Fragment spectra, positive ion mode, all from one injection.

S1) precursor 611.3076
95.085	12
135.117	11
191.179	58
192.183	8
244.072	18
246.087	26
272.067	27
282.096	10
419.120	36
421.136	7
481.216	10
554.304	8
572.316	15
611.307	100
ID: Fragments with one fitting formula: 95.085 C7H11+. No formula scored well. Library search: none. Retention 8.1 min.

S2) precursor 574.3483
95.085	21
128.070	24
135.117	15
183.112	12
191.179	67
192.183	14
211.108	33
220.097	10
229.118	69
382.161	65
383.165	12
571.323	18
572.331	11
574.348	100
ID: Fragments with one fitting formula: 95.085 C7H11+. No formula scored well. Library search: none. Retention 8.3 min.

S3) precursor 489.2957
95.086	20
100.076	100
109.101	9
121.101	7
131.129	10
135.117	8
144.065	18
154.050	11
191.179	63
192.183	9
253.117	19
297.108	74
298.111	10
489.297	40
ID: Fragments with one fitting formula: 144.065 C6H10NO3+, 131.129 C5H15N4+, 95.086 C7H11+. No formula scored well. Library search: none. Retention 8.1 min.

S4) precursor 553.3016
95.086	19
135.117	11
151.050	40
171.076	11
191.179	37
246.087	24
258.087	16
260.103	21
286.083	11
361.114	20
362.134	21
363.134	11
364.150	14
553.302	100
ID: Fragments with one fitting formula: 95.086 C7H11+. No formula scored well. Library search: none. Retention 8.2 min.

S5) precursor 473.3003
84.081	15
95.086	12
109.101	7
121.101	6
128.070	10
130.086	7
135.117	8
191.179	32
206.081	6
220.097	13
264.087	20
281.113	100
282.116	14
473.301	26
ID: Likely formula C27H40N2O5 ([M+H]+, ion C27H41N2O5+). (p = 0.76). Retention 8.1 min.
Ranked candidates for C27H40N2O5 [M+H]+: 10% CC1=CCCC2C1(C)CCC(C)C2(C)CC1=C(O)C(=O)C=C(NCCCCC(N)C(=O)O)C1=O (in silico); 90% other

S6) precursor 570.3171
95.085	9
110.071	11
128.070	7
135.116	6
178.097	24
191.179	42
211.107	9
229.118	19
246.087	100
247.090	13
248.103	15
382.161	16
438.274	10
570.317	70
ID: Losses from the precursor: C5H8O4 to 438.274. Fragments with one fitting formula: 95.085 C7H11+. No formula scored well. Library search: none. Retention 8.2 min.

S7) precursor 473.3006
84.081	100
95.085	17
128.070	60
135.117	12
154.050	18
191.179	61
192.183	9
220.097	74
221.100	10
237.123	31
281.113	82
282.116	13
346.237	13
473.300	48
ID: Likely formula C27H40N2O5 ([M+H]+, ion C27H41N2O5+). (p = 0.77). Retention 8.2 min.
Ranked candidates for C27H40N2O5 [M+H]+: 24% CC1=CCCC2C1(C)CCC(C)C2(C)CC1=C(O)C(=O)C=C(NCCCCC(N)C(=O)O)C1=O (in silico); 76% other

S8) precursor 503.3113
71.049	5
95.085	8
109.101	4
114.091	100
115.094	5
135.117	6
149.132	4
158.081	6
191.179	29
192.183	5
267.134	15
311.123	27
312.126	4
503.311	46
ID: Best ion formula, uncertain: C28H43N2O6+. (p = 0.51). Retention 8.1 min.

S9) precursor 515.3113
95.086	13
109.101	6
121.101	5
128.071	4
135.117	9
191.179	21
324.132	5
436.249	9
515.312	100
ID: Fragments with one fitting formula: 109.101 C8H13+, 95.086 C7H11+. Formula candidates: C29H43N2O6+ (score 0.25, explains 100%). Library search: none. Retention 8.1 min.

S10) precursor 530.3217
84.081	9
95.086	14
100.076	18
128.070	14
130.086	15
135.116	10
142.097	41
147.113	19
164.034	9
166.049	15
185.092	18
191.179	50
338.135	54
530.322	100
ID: Fragments with one fitting formula: 95.086 C7H11+, 84.081 C5H10N+. Often a marker: 84.081 (lysine or pipecolate immonium); isomers are possible. Formula candidates: C29H44N3O6+ (score 0.63, explains 92%). If right, neutral C29H43N3O6, [M+H]+. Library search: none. Retention 8.2 min.

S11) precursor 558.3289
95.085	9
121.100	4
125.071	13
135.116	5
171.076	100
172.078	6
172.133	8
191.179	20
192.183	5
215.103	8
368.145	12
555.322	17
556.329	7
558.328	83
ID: Fragments with one fitting formula: 95.085 C7H11+. No formula scored well. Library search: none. Retention 8.2 min.

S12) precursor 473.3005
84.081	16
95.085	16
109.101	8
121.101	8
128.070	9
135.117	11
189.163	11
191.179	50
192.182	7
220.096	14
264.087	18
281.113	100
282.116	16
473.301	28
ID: Likely formula C27H40N2O5 ([M+H]+, ion C27H41N2O5+). (p = 0.76). Retention 8.2 min.
Ranked candidates for C27H40N2O5 [M+H]+: 10% CC1=CCCC2C1(C)CCC(C)C2(C)CC1=C(O)C(=O)C=C(NCCCCC(N)C(=O)O)C1=O (in silico); 90% other

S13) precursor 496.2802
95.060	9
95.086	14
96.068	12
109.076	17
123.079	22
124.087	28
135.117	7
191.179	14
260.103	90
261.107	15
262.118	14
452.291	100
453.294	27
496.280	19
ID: Losses from the precursor: CO2 to 452.291. Fragments with one fitting formula: 109.076 C6H9N2+, 95.086 C7H11+, 95.060 C5H7N2+. No formula scored well. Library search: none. Retention 8.3 min.

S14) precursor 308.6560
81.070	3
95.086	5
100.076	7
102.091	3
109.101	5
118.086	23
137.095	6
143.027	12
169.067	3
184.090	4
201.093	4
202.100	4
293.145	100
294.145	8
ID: Fragments with one fitting formula: 95.086 C7H11+. No formula scored well. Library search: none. Retention 8.1 min.

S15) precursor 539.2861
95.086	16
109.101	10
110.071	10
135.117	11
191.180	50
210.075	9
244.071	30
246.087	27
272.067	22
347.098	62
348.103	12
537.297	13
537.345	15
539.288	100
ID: Fragments with one fitting formula: 109.101 C8H13+, 95.086 C7H11+. No formula scored well. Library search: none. Retention 8.1 min.

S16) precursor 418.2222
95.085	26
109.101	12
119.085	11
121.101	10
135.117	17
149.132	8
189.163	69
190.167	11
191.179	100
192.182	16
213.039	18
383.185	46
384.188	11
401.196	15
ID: Losses from the precursor: NH3 to 401.196, H2O + NH3 to 383.185. Best ion formula, uncertain: C23H32NO6+. (p = 0.66). Retention 8.2 min.

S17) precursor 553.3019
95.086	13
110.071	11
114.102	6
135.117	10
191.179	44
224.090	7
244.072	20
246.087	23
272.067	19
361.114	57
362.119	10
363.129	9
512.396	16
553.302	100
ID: Fragments with one fitting formula: 95.086 C7H11+. Formula candidates: C30H41N4O6+ (score 0.12, explains 86%). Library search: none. Retention 8.3 min.

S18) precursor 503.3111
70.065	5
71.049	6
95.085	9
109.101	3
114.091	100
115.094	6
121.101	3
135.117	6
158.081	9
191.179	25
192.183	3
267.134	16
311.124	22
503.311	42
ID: Best ion formula, uncertain: C28H43N2O6+. (p = 0.51). Retention 8.1 min.

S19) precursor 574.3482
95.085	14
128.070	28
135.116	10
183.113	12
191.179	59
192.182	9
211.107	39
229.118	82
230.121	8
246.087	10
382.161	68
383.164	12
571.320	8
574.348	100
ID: Fragments with one fitting formula: 95.085 C7H11+. No formula scored well. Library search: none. Retention 8.2 min.

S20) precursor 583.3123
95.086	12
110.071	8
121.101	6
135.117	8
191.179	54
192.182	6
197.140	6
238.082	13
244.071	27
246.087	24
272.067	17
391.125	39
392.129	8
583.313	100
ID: Fragments with one fitting formula: 95.086 C7H11+. No formula scored well. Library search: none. Retention 8.3 min.

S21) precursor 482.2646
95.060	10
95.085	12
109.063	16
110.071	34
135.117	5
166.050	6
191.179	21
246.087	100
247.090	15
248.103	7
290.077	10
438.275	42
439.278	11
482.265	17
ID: Losses from the precursor: CO2 to 438.275. Best ion formula, uncertain: C27H36N3O5+. (p = 0.65). Retention 8.1 min.

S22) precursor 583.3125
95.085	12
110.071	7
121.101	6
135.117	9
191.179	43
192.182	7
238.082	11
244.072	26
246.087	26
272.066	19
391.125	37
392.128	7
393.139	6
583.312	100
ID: Fragments with one fitting formula: 95.085 C7H11+. No formula scored well. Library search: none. Retention 8.2 min.

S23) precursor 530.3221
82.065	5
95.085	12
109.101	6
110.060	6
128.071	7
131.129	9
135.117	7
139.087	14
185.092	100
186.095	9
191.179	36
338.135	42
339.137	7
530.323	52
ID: Fragments with one fitting formula: 131.129 C5H15N4+, 109.101 C8H13+, 95.085 C7H11+. No formula scored well. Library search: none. Retention 8.1 min.

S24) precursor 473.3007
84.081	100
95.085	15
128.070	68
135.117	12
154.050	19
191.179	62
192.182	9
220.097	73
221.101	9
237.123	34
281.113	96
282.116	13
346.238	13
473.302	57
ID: Likely formula C27H40N2O5 ([M+H]+, ion C27H41N2O5+). (p = 0.77). Retention 8.3 min.
Ranked candidates for C27H40N2O5 [M+H]+: 24% CC1=CCCC2C1(C)CCC(C)C2(C)CC1=C(O)C(=O)C=C(NCCCCC(N)C(=O)O)C1=O (in silico); 76% other

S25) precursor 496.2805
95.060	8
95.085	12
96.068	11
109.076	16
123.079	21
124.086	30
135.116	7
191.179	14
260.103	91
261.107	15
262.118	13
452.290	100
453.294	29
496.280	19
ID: Losses from the precursor: CO2 to 452.290. Fragments with one fitting formula: 109.076 C6H9N2+, 95.085 C7H11+, 95.060 C5H7N2+. No formula scored well. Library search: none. Retention 8.2 min.

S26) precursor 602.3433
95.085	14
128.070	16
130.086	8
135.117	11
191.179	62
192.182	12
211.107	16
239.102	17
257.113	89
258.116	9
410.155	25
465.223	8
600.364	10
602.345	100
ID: Fragments with one fitting formula: 95.085 C7H11+. No formula scored well. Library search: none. Retention 8.1 min.

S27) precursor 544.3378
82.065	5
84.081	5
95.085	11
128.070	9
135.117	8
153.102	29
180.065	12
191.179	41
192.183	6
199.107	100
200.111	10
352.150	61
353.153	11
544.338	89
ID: Fragments with one fitting formula: 95.085 C7H11+, 84.081 C5H10N+, 82.065 C5H8N+. No formula scored well. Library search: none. Retention 8.3 min.

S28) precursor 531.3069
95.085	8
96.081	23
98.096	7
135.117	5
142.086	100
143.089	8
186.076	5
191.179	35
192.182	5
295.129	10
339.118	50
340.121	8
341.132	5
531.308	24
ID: Fragments with one fitting formula: 98.096 C6H12N+, 96.081 C6H10N+, 95.085 C7H11+. No formula scored well. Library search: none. Retention 8.2 min.

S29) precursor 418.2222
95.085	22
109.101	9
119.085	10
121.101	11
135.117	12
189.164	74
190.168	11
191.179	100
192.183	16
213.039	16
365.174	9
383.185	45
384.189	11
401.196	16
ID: Losses from the precursor: NH3 to 401.196, H2O + NH3 to 383.185. Best ion formula, uncertain: C23H32NO6+. (p = 0.66). Retention 8.1 min.

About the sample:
Species: Dactylospongia (sponge)
Sample metadata: setting: Solomon Islands; extract: dichloromethane-methanol (1:1); method: C18 reversed phase, positive ESI, Bruker ImpactII Qq-TOF; material: frozen sponge tissue
Study: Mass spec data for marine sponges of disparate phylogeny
